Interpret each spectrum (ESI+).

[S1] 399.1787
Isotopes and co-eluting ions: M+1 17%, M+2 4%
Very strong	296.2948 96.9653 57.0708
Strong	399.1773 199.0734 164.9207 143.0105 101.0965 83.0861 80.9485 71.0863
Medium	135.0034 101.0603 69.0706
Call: The ion is C18H32KO7+. Likely class: Carboxylic acids and derivatives. Another ion of the same compound would help confirm this. Estimated probability 0.97. Retention 8.4 min. CE 27.5.
Fragment ions: 57.0708 C4H9+; 69.0706 C5H9+; 71.0863 C5H11+; 83.0861 C6H11+; 101.0603 C5H9O2+; 101.0965 C6H13O+; 143.0105 C4H8KO3+; 199.0734 C8H16KO3+; 399.1773 C18H32KO7+ precursor

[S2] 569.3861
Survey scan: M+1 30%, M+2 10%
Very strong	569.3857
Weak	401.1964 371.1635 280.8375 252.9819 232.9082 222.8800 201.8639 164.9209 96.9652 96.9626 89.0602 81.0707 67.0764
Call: The ion is C30H58NaO6S+. Another ion of the same compound would help confirm this. Retention 8.4 min. CE 27.5.

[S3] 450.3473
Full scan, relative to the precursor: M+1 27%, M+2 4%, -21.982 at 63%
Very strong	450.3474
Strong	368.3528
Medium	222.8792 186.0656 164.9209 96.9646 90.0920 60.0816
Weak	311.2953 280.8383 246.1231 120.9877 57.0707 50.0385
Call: By mass alone: 90.0920 C4H12NO+, 60.0816 C3H10N+, 57.0707 C4H9+. Retention 8.4 min. CE 27.5.

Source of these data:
Sample origin: Homo sapiens
Mass spectrometer: Thermo Q Exactive Orbitrap
Study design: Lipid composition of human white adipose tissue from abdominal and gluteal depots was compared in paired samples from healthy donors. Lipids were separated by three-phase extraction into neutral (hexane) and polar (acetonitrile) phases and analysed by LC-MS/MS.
Clinical group: healthy
Extract: hexane phase (neutral lipids)
Material: adipose tissue
This injection: sample source: Abdominal WAT; extraction phase: HEX
Title: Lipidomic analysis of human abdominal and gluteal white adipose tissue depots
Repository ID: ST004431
